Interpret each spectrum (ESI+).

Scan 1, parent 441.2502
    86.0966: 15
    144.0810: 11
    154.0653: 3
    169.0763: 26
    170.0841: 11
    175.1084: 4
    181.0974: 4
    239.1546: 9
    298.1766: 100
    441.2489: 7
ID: Main product ions: 298.1766 C14H24N3O4+, 169.0763 C11H9N2+, 86.0966 C5H12N+. Likely formula C24H32N4O4 ([M+H]+, ion C24H33N4O4+). RT 265 s.

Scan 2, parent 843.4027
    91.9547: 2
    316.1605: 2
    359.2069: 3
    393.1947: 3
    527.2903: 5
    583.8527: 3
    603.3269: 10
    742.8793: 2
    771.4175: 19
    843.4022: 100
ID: Likely formula C41H56N8O10 ([M+Na]+, ion C41H56N8NaO10+). This ion alone may not settle the call. RT 214 s.

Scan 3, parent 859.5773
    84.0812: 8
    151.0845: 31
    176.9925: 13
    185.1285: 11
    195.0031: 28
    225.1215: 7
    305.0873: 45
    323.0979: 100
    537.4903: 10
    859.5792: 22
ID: Tentative composition C43H85N2NaO11P+. This ion alone may not settle the call. RT 328 s.

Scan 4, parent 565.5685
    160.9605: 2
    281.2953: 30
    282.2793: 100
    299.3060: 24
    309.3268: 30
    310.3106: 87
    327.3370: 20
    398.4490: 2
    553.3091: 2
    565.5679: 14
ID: [M+H]+ of C36H72N2O2; a weak lead is N-[2-(hexadecanoylamino)ethyl]octadecanamide, CCCCCCCCCCCCCCCCCC(=O)NCCNC(=O)CCCCCCCCCCCCCCC or something close to it. Class: Fatty Acyls. RT 340 s.
Possible structures for C36H72N2O2 [M+H]+ (probability): 0.43 N-[2-(hexadecanoylamino)ethyl]octadecanamide, CCCCCCCCCCCCCCCCCC(=O)NCCNC(=O)CCCCCCCCCCCCCCC | 0.57 something else

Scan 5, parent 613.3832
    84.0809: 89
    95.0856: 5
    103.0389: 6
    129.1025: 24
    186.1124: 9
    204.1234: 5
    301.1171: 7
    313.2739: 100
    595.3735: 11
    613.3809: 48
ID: Precursor loses H2O to 595.3735. Candidate ion formulas, none certain: C33H54N2NaO7+ (84% of fragment height). If right, neutral C33H54N2O7, [M+Na]+. Under C33H54N2NaO7+: assigned ions: 313.2739 C19H37O3+, 84.0809 C5H10N+. RT 302 s.

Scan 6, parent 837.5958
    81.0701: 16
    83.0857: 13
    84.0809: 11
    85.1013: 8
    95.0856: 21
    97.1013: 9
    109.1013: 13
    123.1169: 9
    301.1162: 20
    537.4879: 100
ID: Peaks explained: 537.4879 C34H65O4+, 301.1162 C9H22N2O7P+, 95.0856 C7H11+, 81.0701 C6H9+. Likely formula C43H85N2O11P ([M+H]+, ion C43H86N2O11P+). Class: Glycerophospholipids. RT 331 s.
Possible structures for C43H85N2O11P [M+H]+ (probability): 0.17 CCCCCCCCCCCCCCCC(=O)OC(COC(=O)CCCCCCCCCCCCCC)COP(=O)(O)OCC(O)COC(=O)C(N)CCCCN | 0.06 CCCCCCCCCCCCCCCC(=O)OCC(COP(=O)(O)OCC(O)COC(=O)C(N)CCCCN)OC(=O)CCCCCCCCCCCCCC (in silico) | 0.77 something else

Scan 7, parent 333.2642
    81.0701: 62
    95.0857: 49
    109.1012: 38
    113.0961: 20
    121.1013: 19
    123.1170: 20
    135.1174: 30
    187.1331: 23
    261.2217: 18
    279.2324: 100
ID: Precursor loses 3 H2O to 279.2324. Likely formula C18H36O5 ([M+H]+, ion C18H37O5+). Class: Fatty Acyls. RT 263 s.
Possible structures for C18H36O5 [M+H]+ (probability): 0.09 9,11,12-trihydroxyoctadecanoic acid, CCCCCCC(O)C(O)CC(O)CCCCCCCC(=O)O | 0.06 10,11,12-trihydroxyoctadecanoic acid, CCCCCCC(O)C(O)C(O)CCCCCCCCC(=O)O | 0.05 9,10,12-trihydroxyoctadecanoic acid, CCCCCCC(O)CC(O)C(O)CCCCCCCC(=O)O | 0.80 something else

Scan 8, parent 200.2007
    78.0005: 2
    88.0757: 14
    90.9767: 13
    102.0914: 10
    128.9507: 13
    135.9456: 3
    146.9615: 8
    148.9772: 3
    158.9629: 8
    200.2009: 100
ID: Assigned ions: 102.0914 C5H12NO+, 88.0757 C4H10NO+. Tentative composition C12H26NO+. RT 306 s.

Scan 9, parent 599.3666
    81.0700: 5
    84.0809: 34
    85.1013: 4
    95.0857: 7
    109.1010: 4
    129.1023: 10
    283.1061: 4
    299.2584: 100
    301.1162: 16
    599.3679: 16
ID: By mass alone: 129.1023 C6H13N2O+, 95.0857 C7H11+, 84.0809 C5H10N+, 81.0700 C6H9+. Candidate ion formulas, none certain: C29H51N4O9+ (97% of fragment height). RT 326 s.

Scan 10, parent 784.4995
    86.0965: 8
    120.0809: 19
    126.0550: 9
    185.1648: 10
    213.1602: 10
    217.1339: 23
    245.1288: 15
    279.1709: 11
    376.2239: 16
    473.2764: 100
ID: Fragments: 473.2764 C25H37N4O5+, 217.1339 C13H17N2O+, 120.0809 C8H10N+. Likely formula C41H65N7O8 ([M+H]+, ion C41H66N7O8+). RT 216 s.

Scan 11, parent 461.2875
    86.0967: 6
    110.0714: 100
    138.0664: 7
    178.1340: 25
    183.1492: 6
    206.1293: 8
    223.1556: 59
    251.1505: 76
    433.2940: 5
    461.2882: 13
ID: By mass alone: 138.0664 C6H8N3O+, 110.0714 C5H8N3+, 86.0967 C5H12N+. Candidate ion formulas, none certain: C23H37N6O4+ (100% of fragment height). RT 225 s.

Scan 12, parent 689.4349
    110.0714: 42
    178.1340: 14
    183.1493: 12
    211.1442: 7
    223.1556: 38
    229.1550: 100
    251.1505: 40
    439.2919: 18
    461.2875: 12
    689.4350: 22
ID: Fragments: 251.1505 C12H19N4O2+, 229.1550 C11H21N2O3+, 110.0714 C5H8N3+. [M+H]+ of C34H56N8O7; a weak lead is CC(C)CC(NC(=O)C1CCCN1C(=O)C(CC(C)C)NC(=O)C1CCCN1C(=O)C(CC(C)C)NC(=O)C(N)Cc1cnc[nH]1)C(=O)O or something close to it. RT 227 s.
Possible structures for C34H56N8O7 [M+H]+ (probability): 0.19 CC(C)CC(NC(=O)C1CCCN1C(=O)C(CC(C)C)NC(=O)C1CCCN1C(=O)C(CC(C)C)NC(=O)C(N)Cc1cnc[nH]1)C(=O)O | 0.04 CC(C)CC(N)C(=O)NC(Cc1cnc[nH]1)C(=O)NC(CC(C)C)C(=O)N1CCCC1C(=O)NC(CC(C)C)C(=O)N1CCCC1C(=O)O | 0.77 something else

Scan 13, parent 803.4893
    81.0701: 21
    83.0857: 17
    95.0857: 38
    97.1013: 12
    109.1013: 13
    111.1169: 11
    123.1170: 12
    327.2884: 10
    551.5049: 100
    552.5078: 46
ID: By mass alone: 123.1170 C9H15+, 111.1169 C8H15+, 109.1013 C8H13+, 97.1013 C7H13+, 95.0857 C7H11+, 83.0857 C6H11+, 81.0701 C6H9+. RT 333 s.

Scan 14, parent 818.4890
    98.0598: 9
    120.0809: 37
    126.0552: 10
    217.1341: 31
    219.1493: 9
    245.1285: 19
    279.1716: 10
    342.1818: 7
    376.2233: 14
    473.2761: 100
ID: By mass alone: 126.0552 C6H8NO2+, 120.0809 C8H10N+, 98.0598 C5H8NO+. RT 227 s.

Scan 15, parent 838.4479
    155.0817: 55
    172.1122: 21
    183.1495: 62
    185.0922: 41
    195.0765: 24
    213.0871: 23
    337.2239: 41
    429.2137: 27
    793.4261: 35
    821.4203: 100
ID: Precursor loses NH3 to 821.4203, CH3NO to 793.4261. Peaks explained: 821.4203 C41H57N8O10+, 183.1495 C10H19N2O+, 155.0817 C7H11N2O2+. Likely formula C41H56N8O10 ([M+NH4]+, ion C41H60N9O10+). RT 214 s.

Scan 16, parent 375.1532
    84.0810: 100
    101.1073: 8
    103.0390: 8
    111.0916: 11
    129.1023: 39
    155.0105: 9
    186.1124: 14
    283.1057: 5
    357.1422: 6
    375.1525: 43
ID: Candidate ion formulas, none certain: C17H24N2NaO6+ (89% of fragment height). If right, neutral C17H24N2O6, [M+Na]+. Under C17H24N2NaO6+: peaks explained: 186.1124 C9H16NO3+, 129.1023 C6H13N2O+, 111.0916 C6H11N2+, 103.0390 C4H7O3+, 101.1073 C5H13N2+, 84.0810 C5H10N+. RT 287 s.

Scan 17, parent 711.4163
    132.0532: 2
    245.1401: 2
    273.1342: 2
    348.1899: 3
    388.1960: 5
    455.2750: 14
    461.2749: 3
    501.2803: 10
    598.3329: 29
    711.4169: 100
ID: Likely formula C34H56N8O7 ([M+Na]+, ion C34H56N8NaO7+). RT 224 s.
Possible structures for C34H56N8O7 [M+Na]+ (probability): 0.27 CC(C)CC(NC(=O)C1CCCN1C(=O)C(CC(C)C)NC(=O)C1CCCN1C(=O)C(CC(C)C)NC(=O)C(N)Cc1cnc[nH]1)C(=O)O | 0.73 something else

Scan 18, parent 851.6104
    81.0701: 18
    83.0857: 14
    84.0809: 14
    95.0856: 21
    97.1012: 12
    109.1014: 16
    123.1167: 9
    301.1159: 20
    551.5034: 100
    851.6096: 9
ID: Main product ions: 551.5034 C35H67O4+, 301.1159 C9H22N2O7P+, 109.1014 C8H13+, 95.0856 C7H11+, 83.0857 C6H11+, 81.0701 C6H9+. [M+H]+ of C44H87N2O11P; a weak lead is CCCCCCCCCCCCCCCCC(=O)OCC(COP(=O)(O)OCC(O)COC(=O)C(N)CCCCN)OC(=O)CCCCCCCCCCCCCC or something close to it. RT 326 s.
Possible structures for C44H87N2O11P [M+H]+ (probability): 0.29 CCC(C)CCCCCCCCCCCCC(=O)OCC(COP(=O)(O)OCC(O)COC(=O)C(N)CCCCN)OC(=O)CCCCCCCCCCC(C)CC | 0.17 CCCCCCCCCCCCCCCC(=O)OCC(COP(=O)(O)OCC(O)COC(=O)C(N)CCCCN)OC(=O)CCCCCCCCCCCCCCC | 0.13 CCCCCCCCCCCCCCCCC(=O)OCC(COP(=O)(O)OCC(O)COC(=O)C(N)CCCCN)OC(=O)CCCCCCCCCCCCCC | 0.41 something else

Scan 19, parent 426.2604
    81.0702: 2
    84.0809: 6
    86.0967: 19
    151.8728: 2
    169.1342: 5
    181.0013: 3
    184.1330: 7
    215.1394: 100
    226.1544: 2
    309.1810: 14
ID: Fragment formulas: 215.1394 C10H19N2O3+, 86.0967 C5H12N+. Likely formula C21H35N3O6 ([M+H]+, ion C21H36N3O6+). RT 240 s.

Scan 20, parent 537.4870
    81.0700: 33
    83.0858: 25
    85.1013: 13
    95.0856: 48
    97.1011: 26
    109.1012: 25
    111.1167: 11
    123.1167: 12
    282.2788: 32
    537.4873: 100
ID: By mass alone: 123.1167 C9H15+, 111.1167 C8H15+, 109.1012 C8H13+, 97.1011 C7H13+, 95.0856 C7H11+, 85.1013 C6H13+, 83.0858 C6H11+, 81.0700 C6H9+. RT 329 s.

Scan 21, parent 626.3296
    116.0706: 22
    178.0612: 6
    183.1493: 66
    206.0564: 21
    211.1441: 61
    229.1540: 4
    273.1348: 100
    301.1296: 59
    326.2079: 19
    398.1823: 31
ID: Main product ions: 301.1296 C15H17N4O3+, 273.1348 C14H17N4O2+, 211.1441 C11H19N2O2+, 183.1493 C10H19N2O+. Likely formula C31H43N7O7 ([M+H]+, ion C31H44N7O7+). RT 224 s.

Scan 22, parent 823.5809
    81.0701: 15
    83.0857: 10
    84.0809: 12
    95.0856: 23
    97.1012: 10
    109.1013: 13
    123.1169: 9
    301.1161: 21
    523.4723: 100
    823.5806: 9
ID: Peaks explained: 523.4723 C33H63O4+, 95.0856 C7H11+. [M+H]+ of C42H83N2O11P; a weak lead is CCCCCCCCCCCCCCC(=O)OCC(COP(=O)(O)OCC(O)COC(=O)C(N)CCCCN)OC(=O)CCCCCCCCCCCCCC or something close to it. Class: Glycerophospholipids. RT 331 s.
Possible structures for C42H83N2O11P [M+H]+ (probability): 0.32 CCCCCCCCCCCCCCC(=O)OCC(COP(=O)(O)OCC(O)COC(=O)C(N)CCCCN)OC(=O)CCCCCCCCCCCCCC | 0.06 CC(C)CCCCCCCCCCCC(=O)OCC(COP(=O)(O)OCC(O)COC(=O)C(N)CCCCN)OC(=O)CCCCCCCCCCCC(C)C (in silico) | 0.62 something else

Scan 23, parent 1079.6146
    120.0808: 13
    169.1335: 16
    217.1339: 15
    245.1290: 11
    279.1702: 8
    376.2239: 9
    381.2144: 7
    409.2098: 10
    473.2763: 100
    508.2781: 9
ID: By mass alone: 169.1335 C9H17N2O+, 120.0808 C8H10N+. RT 218 s.

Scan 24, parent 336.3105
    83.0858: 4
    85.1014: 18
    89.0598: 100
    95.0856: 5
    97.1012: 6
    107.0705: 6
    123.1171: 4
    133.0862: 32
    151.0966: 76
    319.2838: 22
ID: Precursor loses NH3 to 319.2838. Peaks explained: 319.2838 C18H39O4+, 151.0966 C6H15O4+. Likely Triethylene Glycol Monododecyl Ether, CCCCCCCCCCCCOCCOCCOCCO or a close isomer (C18H38O4, [M+NH4]+). Class: Organooxygen compounds. RT 331 s.
Possible structures for C18H38O4 [M+NH4]+ (probability): 0.72 Triethylene Glycol Monododecyl Ether, CCCCCCCCCCCCOCCOCCOCCO | 0.06 2-[2-[2-(10-methylundecoxy)ethoxy]ethoxy]ethanol, CC(C)CCCCCCCCCOCCOCCOCCO | 0.05 2-[2-[2-(3-methylundecoxy)ethoxy]ethoxy]ethanol, CCCCCCCCC(C)CCOCCOCCOCCO | 0.04 2-[2-[2-(9-methylundecoxy)ethoxy]ethoxy]ethanol, CCC(C)CCCCCCCCOCCOCCOCCO | 0.03 2-[2-[2-(5-methylundecoxy)ethoxy]ethoxy]ethanol, CCCCCCC(C)CCCCOCCOCCOCCO | 0.10 something else

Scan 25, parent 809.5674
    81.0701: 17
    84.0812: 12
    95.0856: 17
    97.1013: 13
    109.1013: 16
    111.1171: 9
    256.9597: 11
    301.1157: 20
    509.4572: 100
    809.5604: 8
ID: Peaks explained: 509.4572 C32H61O4+, 301.1157 C9H22N2O7P+, 95.0856 C7H11+. Likely formula C41H81N2O11P ([M+H]+, ion C41H82N2O11P+). Class: Glycerophospholipids. RT 330 s.
Possible structures for C41H81N2O11P [M+H]+ (probability): 0.29 CCCCCCCCCCCCCCC(=O)OCC(COP(=O)(O)OCC(O)COC(=O)C(N)CCCCN)OC(=O)CCCCCCCCCCCCC | 0.13 CCCCCCCCCCCCCCC(=O)OC(COC(=O)CCCCCCCCCCCCC)COP(=O)(O)OCC(O)COC(=O)C(N)CCCCN (in silico) | 0.58 something else

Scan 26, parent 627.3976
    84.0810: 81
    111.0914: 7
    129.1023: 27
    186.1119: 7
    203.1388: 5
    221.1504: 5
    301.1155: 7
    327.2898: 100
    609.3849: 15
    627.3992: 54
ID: By mass alone: 129.1023 C6H13N2O+, 111.0914 C6H11N2+, 84.0810 C5H10N+. Candidate ion formulas, none certain: C34H56N2NaO7+ (84% of fragment height); C29H60N2O10P+ (84% of fragment height). RT 307 s.

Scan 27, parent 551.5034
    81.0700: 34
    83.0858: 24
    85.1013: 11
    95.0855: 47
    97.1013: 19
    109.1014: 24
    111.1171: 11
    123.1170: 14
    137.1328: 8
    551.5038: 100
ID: Fragment formulas: 123.1170 C9H15+, 109.1014 C8H13+, 97.1013 C7H13+, 95.0855 C7H11+, 83.0858 C6H11+, 81.0700 C6H9+. Tentative composition C35H67O4+. Class: Glycerolipids. RT 325 s.

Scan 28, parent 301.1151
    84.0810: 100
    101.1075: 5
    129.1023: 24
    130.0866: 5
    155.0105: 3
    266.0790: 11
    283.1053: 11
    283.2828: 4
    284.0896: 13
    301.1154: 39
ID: Precursor loses NH3 to 284.0896, H2O to 283.1053, H2O + NH3 to 266.0790. Peaks explained: 129.1023 C6H13N2O+, 84.0810 C5H10N+. Likely formula C9H21N2O7P ([M+H]+, ion C9H22N2O7P+). RT 322 s.
Possible structures for C9H21N2O7P [M+H]+ (probability): 0.18 NCCCCC(N)C(=O)OCC(O)COP(=O)(O)O (in silico) | 0.82 something else

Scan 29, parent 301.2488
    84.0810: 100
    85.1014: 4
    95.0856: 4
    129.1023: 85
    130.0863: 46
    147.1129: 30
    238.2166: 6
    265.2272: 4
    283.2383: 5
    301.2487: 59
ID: Peaks explained: 129.1023 C6H13N2O+, 84.0810 C5H10N+. Tentatively Lys-C10:0, CCCCCCCCCC(=O)NC(CCCCN)C(=O)O (C16H32N2O3, [M+H]+). RT 221 s.
Possible structures for C16H32N2O3 [M+H]+ (probability): 0.66 Lys-C10:0, CCCCCCCCCC(=O)NC(CCCCN)C(=O)O | 0.34 something else

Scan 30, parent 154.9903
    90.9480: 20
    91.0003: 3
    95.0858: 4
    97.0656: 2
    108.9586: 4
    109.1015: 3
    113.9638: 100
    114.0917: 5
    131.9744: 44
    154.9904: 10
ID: Reads as iron adduct ion (FeC4H7N2O+). RT 312 s.

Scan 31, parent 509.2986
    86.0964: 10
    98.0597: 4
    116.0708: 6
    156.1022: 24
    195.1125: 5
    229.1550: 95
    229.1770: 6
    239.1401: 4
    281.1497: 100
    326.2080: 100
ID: Fragments: 326.2080 C16H28N3O4+, 281.1497 C14H21N2O4+, 229.1550 C11H21N2O3+, 156.1022 C8H14NO2+. Likely formula C25H40N4O7 ([M+H]+, ion C25H41N4O7+). RT 216 s.

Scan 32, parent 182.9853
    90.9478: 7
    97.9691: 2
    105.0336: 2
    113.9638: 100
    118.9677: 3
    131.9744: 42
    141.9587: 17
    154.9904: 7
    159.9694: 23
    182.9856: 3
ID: Reads as inorganic or metal-containing ion. RT 315 s.

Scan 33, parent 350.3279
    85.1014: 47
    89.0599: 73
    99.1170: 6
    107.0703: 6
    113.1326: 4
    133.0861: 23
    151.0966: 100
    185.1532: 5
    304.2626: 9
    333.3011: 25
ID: Precursor loses NH3 to 333.3011. Fragment formulas: 333.3011 C19H41O4+, 185.1532 C11H21O2+, 151.0966 C6H15O4+, 107.0703 C4H11O3+, 99.1170 C7H15+, 85.1014 C6H13+. [M+NH4]+ of C19H40O4; a weak lead is 2-[2-(2-tridecoxyethoxy)ethoxy]ethanol, CCCCCCCCCCCCCOCCOCCOCCO or something close to it. Class: Organooxygen compounds. RT 329 s.
Possible structures for C19H40O4 [M+NH4]+ (probability): 0.57 2-[2-(2-tridecoxyethoxy)ethoxy]ethanol, CCCCCCCCCCCCCOCCOCCOCCO | 0.43 something else

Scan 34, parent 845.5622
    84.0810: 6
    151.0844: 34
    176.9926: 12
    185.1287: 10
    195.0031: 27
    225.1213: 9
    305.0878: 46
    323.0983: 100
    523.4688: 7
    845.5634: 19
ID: Fragments: 523.4688 C31H64NaO4+, 225.1213 C9H18N2NaO3+, 185.1287 C9H17N2O2+, 176.9926 C3H7NaO5P+, 151.0844 C6H12N2NaO+, 84.0810 C5H10N+. Likely formula C42H83N2O11P ([M+Na]+, ion C42H83N2NaO11P+). Class: Glycerophospholipids. RT 325 s.
Possible structures for C42H83N2O11P [M+Na]+ (probability): 0.24 CCCCCCCCCCCCCCC(=O)OCC(COP(=O)(O)OCC(O)COC(=O)C(N)CCCCN)OC(=O)CCCCCCCCCCCCCC | 0.05 CCCCCCCCCCCCCCCC(=O)OC(COC(=O)CCCCCCCCCCCCC)COP(=O)(O)OCC(O)COC(=O)C(N)CCCCN (in silico) | 0.05 CCCCCCCCCCCCCCCC(=O)OCC(COP(=O)(O)OCC(O)COC(=O)C(N)CCCCN)OC(=O)CCCCCCCCCCCCC (in silico) | 0.66 something else

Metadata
Source: Bacillus subtilis
Instrument: Q Exactive
This injection: treatment: pre-ST (never exposed to fungus); strain: ALBA01
Title: Bacillus-Fungus interaction IV
Accession: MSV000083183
